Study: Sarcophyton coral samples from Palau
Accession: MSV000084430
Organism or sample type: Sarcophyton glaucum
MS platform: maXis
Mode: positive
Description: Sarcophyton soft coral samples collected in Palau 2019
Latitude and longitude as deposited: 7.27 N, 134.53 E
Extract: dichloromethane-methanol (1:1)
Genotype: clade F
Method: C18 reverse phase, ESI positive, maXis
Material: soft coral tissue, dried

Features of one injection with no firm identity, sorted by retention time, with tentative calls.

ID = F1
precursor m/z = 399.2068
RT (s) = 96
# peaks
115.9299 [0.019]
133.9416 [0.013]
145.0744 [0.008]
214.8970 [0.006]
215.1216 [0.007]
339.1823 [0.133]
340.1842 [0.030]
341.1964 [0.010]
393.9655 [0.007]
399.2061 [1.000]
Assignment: Best ion formula, uncertain: C26H27N2O2+. This scan alone may not settle the call.

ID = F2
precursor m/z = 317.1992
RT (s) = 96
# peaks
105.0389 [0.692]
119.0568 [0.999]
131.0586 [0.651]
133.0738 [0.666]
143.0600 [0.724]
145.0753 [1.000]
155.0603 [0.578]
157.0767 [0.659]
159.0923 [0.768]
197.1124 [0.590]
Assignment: Small ions: 159.0923 C10H11N2+, 143.0600 C9H7N2+. Commonly read as 159.0923 (tryptophan immonium), though other structures fit.

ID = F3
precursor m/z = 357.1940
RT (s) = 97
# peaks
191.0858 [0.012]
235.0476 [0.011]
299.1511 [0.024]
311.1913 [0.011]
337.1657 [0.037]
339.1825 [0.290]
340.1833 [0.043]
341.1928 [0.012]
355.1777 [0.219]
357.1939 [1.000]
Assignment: Mass differences fit H2O to 339.1825. Tentative formulas, best first: C19H25N4O3+ (score 0.15, explains 48%).

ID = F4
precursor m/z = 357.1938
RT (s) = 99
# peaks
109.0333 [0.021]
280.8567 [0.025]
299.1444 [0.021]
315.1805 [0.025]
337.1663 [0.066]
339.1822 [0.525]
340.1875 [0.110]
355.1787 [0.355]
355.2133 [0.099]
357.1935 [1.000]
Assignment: Mass differences fit H2O to 339.1822. Tentative formulas, best first: C17H30N2O4P+ (score 0.57, explains 45%). The first would be C17H29N2O4P as [M+H]+.

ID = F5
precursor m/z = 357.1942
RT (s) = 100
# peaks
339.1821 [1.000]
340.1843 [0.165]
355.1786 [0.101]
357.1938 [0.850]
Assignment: Mass differences fit H2O to 339.1821. Tentative formulas, best first: C17H30N2O4P+ (score 0.63, explains 38%). The first would be C17H29N2O4P as [M+H]+.

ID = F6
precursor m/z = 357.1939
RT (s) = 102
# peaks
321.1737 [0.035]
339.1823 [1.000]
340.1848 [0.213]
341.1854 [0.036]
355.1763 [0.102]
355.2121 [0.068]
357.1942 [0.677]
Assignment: Mass differences fit H2O to 339.1823. Tentative formulas, best first: C17H30N2O4P+ (score 0.71, explains 37%). The first would be C17H29N2O4P as [M+H]+.

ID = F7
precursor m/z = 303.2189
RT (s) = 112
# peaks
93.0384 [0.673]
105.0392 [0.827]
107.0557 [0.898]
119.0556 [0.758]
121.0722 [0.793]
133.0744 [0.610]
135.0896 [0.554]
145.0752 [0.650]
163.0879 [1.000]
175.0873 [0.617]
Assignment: No annotation.

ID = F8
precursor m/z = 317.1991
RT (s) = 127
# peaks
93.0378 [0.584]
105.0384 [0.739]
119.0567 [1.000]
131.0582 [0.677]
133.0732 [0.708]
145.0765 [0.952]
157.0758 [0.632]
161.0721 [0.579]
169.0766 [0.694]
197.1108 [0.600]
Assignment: Small ions: 169.0766 C11H9N2+, 157.0758 C10H9N2+, 145.0765 C9H9N2+.

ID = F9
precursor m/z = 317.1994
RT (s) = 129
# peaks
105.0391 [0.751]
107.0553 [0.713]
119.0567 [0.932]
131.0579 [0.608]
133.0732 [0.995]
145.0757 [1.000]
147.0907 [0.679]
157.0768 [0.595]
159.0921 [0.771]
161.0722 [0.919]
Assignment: Small ions: 159.0921 C10H11N2+, 145.0757 C9H9N2+. Commonly read as 159.0921 (tryptophan immonium), though other structures fit.

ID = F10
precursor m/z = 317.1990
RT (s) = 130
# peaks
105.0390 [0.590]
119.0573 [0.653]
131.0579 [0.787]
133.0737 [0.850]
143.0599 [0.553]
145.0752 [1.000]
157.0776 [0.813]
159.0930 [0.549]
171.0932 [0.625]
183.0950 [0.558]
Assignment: Small ions: 143.0599 C9H7N2+.

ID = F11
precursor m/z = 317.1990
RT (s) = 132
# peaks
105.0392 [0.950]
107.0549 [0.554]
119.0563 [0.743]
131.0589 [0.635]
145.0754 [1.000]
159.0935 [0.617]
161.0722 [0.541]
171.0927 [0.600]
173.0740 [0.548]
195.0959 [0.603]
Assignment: Small ions: 145.0754 C9H9N2+.

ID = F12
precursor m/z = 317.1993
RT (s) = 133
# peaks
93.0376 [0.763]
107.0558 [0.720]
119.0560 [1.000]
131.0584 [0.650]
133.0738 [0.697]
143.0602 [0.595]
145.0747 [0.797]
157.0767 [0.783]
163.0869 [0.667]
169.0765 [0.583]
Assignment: Small ions: 169.0765 C11H9N2+, 143.0602 C9H7N2+.

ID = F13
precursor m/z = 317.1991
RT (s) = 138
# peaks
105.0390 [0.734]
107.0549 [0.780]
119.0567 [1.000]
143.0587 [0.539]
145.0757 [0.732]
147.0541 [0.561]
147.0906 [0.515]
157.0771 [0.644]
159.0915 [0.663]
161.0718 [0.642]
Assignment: Small ions: 159.0915 C10H11N2+, 145.0757 C9H9N2+. Commonly read as 159.0915 (tryptophan immonium), though other structures fit.

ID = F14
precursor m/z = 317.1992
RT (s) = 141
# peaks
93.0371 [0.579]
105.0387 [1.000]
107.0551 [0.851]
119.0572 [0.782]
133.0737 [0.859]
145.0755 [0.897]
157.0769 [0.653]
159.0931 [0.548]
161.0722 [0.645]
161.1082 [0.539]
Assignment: Small ions: 145.0755 C9H9N2+.

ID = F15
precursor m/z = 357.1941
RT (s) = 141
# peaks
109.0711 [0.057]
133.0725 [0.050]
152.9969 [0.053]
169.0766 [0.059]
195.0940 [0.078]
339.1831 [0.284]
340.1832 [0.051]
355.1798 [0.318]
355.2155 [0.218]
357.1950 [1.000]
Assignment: Mass differences fit H2O to 339.1831. Small ions: 169.0766 C11H9N2+.

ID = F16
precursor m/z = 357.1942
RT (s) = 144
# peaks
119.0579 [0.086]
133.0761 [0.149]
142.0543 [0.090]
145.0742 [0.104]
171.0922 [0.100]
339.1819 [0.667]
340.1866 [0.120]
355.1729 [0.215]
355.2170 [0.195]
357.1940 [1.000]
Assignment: Mass differences fit H2O to 339.1819. Small ions: 171.0922 C11H11N2+, 133.0761 C8H9N2+.

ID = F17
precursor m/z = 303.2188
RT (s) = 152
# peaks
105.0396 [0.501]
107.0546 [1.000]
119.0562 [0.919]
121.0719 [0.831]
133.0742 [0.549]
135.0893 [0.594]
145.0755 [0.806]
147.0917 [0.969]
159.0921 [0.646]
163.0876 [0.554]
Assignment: Small ions: 159.0921 C10H11N2+, 147.0917 C9H11N2+, 145.0755 C9H9N2+. Commonly read as 159.0921 (tryptophan immonium), though other structures fit.

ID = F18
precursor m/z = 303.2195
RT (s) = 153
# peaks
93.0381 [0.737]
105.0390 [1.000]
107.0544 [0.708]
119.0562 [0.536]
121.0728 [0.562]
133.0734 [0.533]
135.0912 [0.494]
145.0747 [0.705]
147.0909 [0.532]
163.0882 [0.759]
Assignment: Small ions: 135.0912 C8H11N2+.

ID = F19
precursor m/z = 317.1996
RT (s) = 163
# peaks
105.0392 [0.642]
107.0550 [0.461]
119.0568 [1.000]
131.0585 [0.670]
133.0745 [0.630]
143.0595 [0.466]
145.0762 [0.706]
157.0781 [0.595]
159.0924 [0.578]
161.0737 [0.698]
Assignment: Small ions: 145.0762 C9H9N2+.

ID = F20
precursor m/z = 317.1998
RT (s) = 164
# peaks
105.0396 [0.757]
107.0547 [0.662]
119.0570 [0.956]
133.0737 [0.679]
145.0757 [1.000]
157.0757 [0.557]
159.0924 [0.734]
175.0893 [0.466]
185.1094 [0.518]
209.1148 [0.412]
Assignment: Small ions: 157.0757 C10H9N2+, 145.0757 C9H9N2+.

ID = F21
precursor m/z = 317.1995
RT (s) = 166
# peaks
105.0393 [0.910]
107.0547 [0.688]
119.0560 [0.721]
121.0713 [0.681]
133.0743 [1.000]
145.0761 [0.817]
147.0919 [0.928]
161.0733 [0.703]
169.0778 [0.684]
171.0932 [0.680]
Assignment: Small ions: 147.0919 C9H11N2+, 145.0761 C9H9N2+.

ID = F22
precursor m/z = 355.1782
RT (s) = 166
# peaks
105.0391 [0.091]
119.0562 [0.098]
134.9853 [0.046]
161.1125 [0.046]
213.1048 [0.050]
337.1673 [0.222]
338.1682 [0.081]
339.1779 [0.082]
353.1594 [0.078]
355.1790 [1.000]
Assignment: Mass differences fit H2O to 337.1673.

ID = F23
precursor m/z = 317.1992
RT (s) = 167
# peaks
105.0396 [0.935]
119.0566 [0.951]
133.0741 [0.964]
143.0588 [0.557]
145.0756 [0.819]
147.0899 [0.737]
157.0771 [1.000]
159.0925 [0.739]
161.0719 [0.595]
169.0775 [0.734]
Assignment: Small ions: 145.0756 C9H9N2+.

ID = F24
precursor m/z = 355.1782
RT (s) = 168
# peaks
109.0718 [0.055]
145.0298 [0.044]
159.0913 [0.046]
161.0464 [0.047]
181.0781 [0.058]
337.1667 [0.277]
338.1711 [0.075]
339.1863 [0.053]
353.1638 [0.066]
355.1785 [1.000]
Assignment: Tentatively 9-(benzylamino)-3,3-dimethyl-2,4-dihydro-1H-acridin-1-ol, CC1(C)Cc2nc3ccccc3c(NCc3ccccc3)c2C(O)C1 (C22H24N2O, [M+Na]+).

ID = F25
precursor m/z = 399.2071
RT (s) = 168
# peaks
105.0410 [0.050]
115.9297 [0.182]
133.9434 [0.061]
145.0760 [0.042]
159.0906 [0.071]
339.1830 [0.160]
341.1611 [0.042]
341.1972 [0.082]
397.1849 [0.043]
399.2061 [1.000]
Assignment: Small ions: 145.0760 C9H9N2+.

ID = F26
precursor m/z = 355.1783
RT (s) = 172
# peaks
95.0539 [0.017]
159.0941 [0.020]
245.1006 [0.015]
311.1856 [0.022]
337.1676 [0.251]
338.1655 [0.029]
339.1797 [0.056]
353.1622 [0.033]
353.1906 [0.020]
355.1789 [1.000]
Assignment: Mass differences fit H2O to 337.1676. Tentative formulas, best first: C17H28N2O4P+ (score 0.62, explains 37%); C18H28ClN2O3+ (score 0.10, explains 45%). The first would be C17H27N2O4P as [M+H]+.

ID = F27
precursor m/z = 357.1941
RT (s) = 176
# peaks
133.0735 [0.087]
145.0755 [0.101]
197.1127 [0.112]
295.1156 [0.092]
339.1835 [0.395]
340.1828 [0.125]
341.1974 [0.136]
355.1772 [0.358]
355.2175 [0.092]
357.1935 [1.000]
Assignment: Mass differences fit H2O to 339.1835. Small ions: 145.0755 C9H9N2+.

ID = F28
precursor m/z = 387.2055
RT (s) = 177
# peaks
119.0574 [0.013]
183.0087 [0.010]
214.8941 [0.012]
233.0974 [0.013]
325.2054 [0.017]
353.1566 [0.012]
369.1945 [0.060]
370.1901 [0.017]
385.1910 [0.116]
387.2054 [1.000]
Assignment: Mass differences fit H2O to 369.1945.

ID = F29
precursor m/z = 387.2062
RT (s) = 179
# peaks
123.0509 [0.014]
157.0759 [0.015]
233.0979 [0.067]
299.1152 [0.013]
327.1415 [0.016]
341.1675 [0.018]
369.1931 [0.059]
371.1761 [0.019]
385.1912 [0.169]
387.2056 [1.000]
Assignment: Small ions: 157.0759 C10H9N2+.

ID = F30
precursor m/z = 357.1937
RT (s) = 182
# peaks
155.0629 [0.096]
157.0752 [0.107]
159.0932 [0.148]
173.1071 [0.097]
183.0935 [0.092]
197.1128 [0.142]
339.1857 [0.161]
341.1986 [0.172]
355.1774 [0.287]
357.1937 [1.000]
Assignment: Small ions: 173.1071 C11H13N2+.

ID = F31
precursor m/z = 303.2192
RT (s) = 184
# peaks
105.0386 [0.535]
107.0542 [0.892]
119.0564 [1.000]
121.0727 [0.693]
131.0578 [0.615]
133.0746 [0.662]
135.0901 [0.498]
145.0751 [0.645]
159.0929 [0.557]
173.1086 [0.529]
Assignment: No confident match or formula.

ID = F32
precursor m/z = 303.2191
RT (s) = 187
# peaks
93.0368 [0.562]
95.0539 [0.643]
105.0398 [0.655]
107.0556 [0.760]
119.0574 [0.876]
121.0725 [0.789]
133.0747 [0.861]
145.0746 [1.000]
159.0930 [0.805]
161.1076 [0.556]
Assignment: Small ions: 161.1076 C10H13N2+.

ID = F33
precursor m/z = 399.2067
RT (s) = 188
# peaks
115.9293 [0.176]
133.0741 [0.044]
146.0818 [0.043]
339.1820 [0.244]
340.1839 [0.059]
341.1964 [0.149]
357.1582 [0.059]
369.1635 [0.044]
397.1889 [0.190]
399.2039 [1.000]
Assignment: Mass differences fit C3H6 to 357.1582. Small ions: 146.0818 C6H12NO3+.

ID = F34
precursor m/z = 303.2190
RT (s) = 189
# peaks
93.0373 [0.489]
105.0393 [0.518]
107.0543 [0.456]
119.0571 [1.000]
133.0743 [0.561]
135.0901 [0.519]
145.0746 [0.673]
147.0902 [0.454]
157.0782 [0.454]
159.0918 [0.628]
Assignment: Small ions: 159.0918 C10H11N2+. Commonly read as 159.0918 (tryptophan immonium), though other structures fit.
